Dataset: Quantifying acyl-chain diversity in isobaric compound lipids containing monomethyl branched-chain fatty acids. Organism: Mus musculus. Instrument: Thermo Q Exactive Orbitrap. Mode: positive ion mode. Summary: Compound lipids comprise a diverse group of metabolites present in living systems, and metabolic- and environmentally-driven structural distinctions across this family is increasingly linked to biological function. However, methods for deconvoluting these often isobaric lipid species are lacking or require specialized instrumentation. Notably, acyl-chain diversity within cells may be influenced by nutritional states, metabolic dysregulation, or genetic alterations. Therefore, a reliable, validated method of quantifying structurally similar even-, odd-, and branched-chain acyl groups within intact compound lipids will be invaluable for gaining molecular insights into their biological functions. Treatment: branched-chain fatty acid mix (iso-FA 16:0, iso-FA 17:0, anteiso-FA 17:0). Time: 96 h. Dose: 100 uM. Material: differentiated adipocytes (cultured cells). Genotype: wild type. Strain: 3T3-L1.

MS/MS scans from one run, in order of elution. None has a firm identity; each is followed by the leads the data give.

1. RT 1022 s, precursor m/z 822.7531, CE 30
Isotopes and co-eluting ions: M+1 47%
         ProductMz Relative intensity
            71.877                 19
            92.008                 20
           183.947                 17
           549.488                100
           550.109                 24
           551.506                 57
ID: Composition C51H100NO6+; not identified further.

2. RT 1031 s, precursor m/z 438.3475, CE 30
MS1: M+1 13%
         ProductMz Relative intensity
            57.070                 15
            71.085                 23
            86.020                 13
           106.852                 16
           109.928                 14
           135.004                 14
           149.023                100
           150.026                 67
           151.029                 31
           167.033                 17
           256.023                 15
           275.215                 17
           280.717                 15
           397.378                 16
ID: Ion formula probably C26H46NO4+. What was isolated is the M+2 isotope of that ion.

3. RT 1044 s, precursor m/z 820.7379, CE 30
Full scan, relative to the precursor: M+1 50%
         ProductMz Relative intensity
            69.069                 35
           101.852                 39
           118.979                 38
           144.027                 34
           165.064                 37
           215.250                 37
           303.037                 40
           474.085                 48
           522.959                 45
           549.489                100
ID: Ion formula probably C51H98NO6+. Some main peaks are unassigned, so the spectrum may be mixed.

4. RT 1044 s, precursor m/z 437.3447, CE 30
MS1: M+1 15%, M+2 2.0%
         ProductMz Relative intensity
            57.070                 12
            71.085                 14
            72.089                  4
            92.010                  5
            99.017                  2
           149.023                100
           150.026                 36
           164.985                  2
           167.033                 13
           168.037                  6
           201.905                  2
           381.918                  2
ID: Ion C26H46NO4+, likely [M+NH4]+ of C26H42O4; structure open. Likely class: Benzene and substituted derivatives. What was isolated is the M+1 isotope of that ion.

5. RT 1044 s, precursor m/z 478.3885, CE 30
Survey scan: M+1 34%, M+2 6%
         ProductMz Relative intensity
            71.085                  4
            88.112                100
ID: Ion formula probably C29H52NO4+.

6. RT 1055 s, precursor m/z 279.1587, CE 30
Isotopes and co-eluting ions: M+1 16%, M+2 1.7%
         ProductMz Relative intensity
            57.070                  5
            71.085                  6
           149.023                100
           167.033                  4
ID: [M+H]+ of C16H22O4; best candidate, uncertain: MEHP, CCCCC(CC)COC(=O)c1ccccc1C(=O)O. Likely class: Benzene and substituted derivatives.
Candidates for C16H22O4 [M+H]+, with the chance of each: MEHP, CCCCC(CC)COC(=O)c1ccccc1C(=O)O 0.66; Octyl hydrogen phthalate, CCCCCCCCOC(=O)c1ccccc1C(=O)O 0.04; other 0.30

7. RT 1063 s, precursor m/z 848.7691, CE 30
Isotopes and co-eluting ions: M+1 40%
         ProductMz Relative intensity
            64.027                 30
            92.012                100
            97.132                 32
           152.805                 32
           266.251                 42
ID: Ion formula probably C53H102NO6+. Some main peaks are unassigned, so the spectrum may be mixed.

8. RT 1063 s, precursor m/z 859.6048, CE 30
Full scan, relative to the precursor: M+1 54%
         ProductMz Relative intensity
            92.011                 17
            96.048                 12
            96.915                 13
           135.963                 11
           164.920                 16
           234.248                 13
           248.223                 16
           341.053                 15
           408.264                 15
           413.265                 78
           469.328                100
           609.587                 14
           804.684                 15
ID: Ion C52H84NaO8+, likely [2M+Na]+ of C26H42O4; structure open. Likely class: Benzene and substituted derivatives. Another ion of the same compound would help confirm this.
